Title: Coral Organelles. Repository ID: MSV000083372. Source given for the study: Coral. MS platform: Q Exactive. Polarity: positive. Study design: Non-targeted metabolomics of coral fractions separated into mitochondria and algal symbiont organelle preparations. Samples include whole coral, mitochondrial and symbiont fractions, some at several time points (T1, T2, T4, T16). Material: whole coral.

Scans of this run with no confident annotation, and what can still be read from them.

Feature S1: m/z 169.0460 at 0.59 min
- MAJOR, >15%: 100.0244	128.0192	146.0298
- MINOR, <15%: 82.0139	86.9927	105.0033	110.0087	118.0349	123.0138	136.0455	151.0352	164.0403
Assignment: Probably not a sample metabolite as such: magnesium adduct ion, MgC5H9N2O3+. Confidence 0.93.

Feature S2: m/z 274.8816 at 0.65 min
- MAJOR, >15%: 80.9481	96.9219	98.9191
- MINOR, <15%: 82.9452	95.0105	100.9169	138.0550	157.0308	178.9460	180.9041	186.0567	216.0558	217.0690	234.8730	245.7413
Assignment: Likely inorganic or metal-containing ion. Confidence 0.80.

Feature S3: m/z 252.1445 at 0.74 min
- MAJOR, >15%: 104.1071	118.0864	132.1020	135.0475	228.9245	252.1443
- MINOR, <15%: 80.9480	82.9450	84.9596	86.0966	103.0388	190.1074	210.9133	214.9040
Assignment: By mass alone: 132.1020 C6H14NO2+, 118.0864 C5H12NO2+, 104.1071 C5H14NO+. Often a marker: 104.1071 (choline); isomers are possible.

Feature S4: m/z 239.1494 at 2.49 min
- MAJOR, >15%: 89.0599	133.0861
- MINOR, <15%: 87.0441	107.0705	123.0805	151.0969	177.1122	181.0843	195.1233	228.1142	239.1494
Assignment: [M+H]+ of C10H22O6, probably pentaethylene glycol, OCCOCCOCCOCCOCCO. Class: Organooxygen compounds. Confidence 0.87.
Ranked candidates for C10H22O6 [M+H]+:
pentaethylene glycol, OCCOCCOCCOCCOCCO: 87%
other: 13%
Peaks:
89.0599: C4H9O2+ (piece *CCOCCO)
133.0861: C6H13O3+ (piece *CCOCCOCCO)
151.0969: C6H15O4+ (piece *OCCOCCOCCO)
177.1122: C8H17O4+ (piece *CCOCCOCCOCCO)
239.1494: precursor

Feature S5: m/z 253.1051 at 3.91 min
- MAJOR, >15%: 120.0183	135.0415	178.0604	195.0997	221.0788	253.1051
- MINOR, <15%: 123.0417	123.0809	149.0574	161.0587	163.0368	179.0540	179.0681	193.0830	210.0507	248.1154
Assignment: Tentative composition C11H18NaO5+. Confidence 0.53.
Peaks:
135.0415: C6H8NaO2+
149.0574: C7H10NaO2+
163.0368: C7H8NaO3+
179.0681: C8H12NaO3+
193.0830: C9H14NaO3+
195.0997: C9H16NaO3+
221.0788: C10H14NaO4+
253.1051: precursor

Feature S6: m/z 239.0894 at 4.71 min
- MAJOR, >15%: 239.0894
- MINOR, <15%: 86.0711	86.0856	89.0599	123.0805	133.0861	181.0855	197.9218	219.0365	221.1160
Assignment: Ion C10H16NaO5+, likely [M+Na]+ of C10H16O5; structure open. This ion alone may not settle the call. Confidence 0.74.
Peaks:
89.0599: C4H9O2+
133.0861: C6H13O3+
181.0855: C10H13O3+
239.0894: precursor

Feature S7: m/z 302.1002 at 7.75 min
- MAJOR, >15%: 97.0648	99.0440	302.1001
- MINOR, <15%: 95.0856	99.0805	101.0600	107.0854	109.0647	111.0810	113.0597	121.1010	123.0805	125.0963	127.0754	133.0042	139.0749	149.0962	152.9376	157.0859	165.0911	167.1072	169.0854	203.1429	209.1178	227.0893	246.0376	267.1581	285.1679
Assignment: Neutral losses: C4H8 to 246.0376. By mass alone: 167.1072 C10H15O2+, 157.0859 C8H13O3+, 149.0962 C10H13O+, 127.0754 C7H11O2+, 125.0963 C8H13O+, 121.1010 C9H13+, 113.0597 C6H9O2+, 111.0810 C7H11O+, 109.0647 C7H9O+, 107.0854 C8H11+, 101.0600 C5H9O2+, 99.0805 C6H11O+, 99.0440 C5H7O2+, 97.0648 C6H9O+, 95.0856 C7H11+. Candidate ion formulas, none certain: C9H21NO8P+ (89% of fragment height); C14H15F3NO3+ (84% of fragment height).

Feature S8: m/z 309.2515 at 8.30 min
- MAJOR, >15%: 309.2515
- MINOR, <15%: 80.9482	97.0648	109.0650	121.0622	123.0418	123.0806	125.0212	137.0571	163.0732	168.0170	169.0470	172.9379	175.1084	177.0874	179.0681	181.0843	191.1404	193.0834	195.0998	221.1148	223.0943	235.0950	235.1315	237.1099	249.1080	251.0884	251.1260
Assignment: The ion is C16H34N2NaO2+. This ion alone may not settle the call.

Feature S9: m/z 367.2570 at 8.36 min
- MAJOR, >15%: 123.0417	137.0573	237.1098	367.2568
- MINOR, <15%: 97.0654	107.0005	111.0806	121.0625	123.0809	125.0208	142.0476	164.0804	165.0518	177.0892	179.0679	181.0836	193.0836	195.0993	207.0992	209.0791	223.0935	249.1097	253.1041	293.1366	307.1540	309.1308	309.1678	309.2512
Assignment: Tentative composition C18H36N2NaO4+. Confidence 0.51.
Peaks:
97.0654: C6H9O+
111.0806: C7H11O+
121.0625: C6H10NaO+
125.0208: C4H6NaO3+
137.0573: C6H10NaO2+
142.0476: C4H9NNaO3+
165.0518: C7H10NaO3+
177.0892: C9H14NaO2+
179.0679: C8H12NaO3+
181.0836: C8H14NaO3+
193.0836: C9H14NaO3+
195.0993: C9H16NaO3+
207.0992: C10H16NaO3+
209.0791: C9H14NaO4+
223.0935: C10H16NaO4+
237.1098: C11H18NaO4+
309.2512: C16H34N2NaO2+
367.2568: precursor

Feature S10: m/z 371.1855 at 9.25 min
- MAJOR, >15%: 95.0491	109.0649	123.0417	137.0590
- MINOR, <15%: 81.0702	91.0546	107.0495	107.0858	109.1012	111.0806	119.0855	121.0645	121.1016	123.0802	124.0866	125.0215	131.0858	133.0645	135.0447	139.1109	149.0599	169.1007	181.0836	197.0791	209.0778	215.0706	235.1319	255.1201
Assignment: Ion C22H27O5+, likely [M+H]+ of C22H26O5; structure open. Confidence 0.85.
Peaks:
81.0702: C6H9+
91.0546: C7H7+
95.0491: C6H7O+
107.0495: C7H7O+
107.0858: C8H11+
109.0649: C7H9O+
109.1012: C8H13+
111.0806: C7H11O+
119.0855: C9H11+
121.0645: C8H9O+
121.1016: C9H13+
131.0858: C10H11+
133.0645: C9H9O+
135.0447: C8H7O2+
137.0590: C8H9O2+
139.1109: C9H15O+
149.0599: C9H9O2+
169.1007: C13H13+
215.0706: C13H11O3+

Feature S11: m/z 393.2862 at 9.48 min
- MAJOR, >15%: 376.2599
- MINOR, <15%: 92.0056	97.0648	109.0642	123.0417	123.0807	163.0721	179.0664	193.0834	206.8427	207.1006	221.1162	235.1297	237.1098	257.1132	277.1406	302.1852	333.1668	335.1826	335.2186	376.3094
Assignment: Tentative composition C21H37N4O3+. This ion alone may not settle the call. Confidence 0.79.
Peaks:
376.2599: C21H34N3O3+

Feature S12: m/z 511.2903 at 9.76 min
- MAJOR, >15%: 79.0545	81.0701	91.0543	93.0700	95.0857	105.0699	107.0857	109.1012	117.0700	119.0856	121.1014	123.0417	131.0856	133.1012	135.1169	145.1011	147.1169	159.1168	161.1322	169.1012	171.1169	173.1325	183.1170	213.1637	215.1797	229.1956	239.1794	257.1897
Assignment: Probably MGMG 18:5, C27H42O9, as [M+H]+. Confidence 0.78.
Peaks:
79.0545: C6H7+
81.0701: C6H9+
91.0543: C7H7+
93.0700: C7H9+
95.0857: C7H11+
105.0699: C8H9+
107.0857: C8H11+
109.1012: C8H13+
117.0700: C9H9+
119.0856: C9H11+
121.1014: C9H13+
131.0856: C10H11+
133.1012: C10H13+
135.1169: C10H15+
145.1011: C11H13+
147.1169: C11H15+
159.1168: C12H15+
161.1322: C12H17+
169.1012: C13H13+
171.1169: C13H15+
173.1325: C13H17+
183.1170: C14H15+
213.1637: C16H21+
215.1797: C16H23+
229.1956: C17H25+
239.1794: C18H23+
257.1897: C18H25O+

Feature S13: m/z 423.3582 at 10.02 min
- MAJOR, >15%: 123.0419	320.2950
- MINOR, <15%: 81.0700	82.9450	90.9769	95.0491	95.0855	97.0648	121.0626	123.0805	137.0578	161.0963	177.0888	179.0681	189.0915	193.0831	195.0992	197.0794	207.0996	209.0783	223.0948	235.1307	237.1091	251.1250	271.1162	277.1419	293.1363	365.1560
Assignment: Tentative composition C25H47N2O3+. Class: Carboxylic acids and derivatives. Confidence 0.67.
Ranked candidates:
CCCCCCC(O)CC=CCCCCCCCC(=O)NCCC[N+](C)(C)CC(=O)[O-] as [M+H-H2O]+: 15%
CCCCCC=CCC=CCCCCCCCC(=O)NCCC[N+](C)(C)CC(=O)[O-] as [M+H]+: 13%
other: 72%
Peaks:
81.0700: C6H9+
95.0491: C6H7O+
95.0855: C7H11+
97.0648: C6H9O+
161.0963: C11H13O+
189.0915: C12H13O2+
320.2950: C21H38NO+

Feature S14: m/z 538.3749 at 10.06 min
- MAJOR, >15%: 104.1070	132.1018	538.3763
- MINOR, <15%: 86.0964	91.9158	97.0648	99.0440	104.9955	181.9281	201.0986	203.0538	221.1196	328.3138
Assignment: By mass alone: 132.1018 C6H14NO2+, 104.1070 C5H14NO+. Often a marker: 104.1070 (choline); isomers are possible.

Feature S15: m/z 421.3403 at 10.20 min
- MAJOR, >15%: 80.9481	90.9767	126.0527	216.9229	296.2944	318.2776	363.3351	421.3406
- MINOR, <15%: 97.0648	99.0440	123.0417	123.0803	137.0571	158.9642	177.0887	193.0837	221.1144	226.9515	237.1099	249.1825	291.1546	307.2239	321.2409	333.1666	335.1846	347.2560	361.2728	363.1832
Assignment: Likely pendecamaine, CCCCCCCCCCCCCCCC(=O)NCCC[N+](C)(C)CC(=O)[O-] or a close isomer (C23H46N2O3, [M+Na]+). Confidence 0.79.
Ranked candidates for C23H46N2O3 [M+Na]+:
pendecamaine, CCCCCCCCCCCCCCCC(=O)NCCC[N+](C)(C)CC(=O)[O-]: 79%
other: 21%
Peaks:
97.0648: C6H9O+
99.0440: C5H7O2+
126.0527: C4H9NNaO2+
137.0571: C6H10NaO2+
177.0887: C9H14NaO2+
193.0837: C9H14NaO3+
221.1144: C11H18NaO3+
249.1825: C14H26NaO2+
296.2944: C19H38NO+
307.2239: C17H32NaO3+
318.2776: C19H37NNaO+
321.2409: C18H34NaO3+
347.2560: C20H36NaO3+
361.2728: C21H38NaO3+
363.3351: C21H44N2NaO+
421.3406: precursor
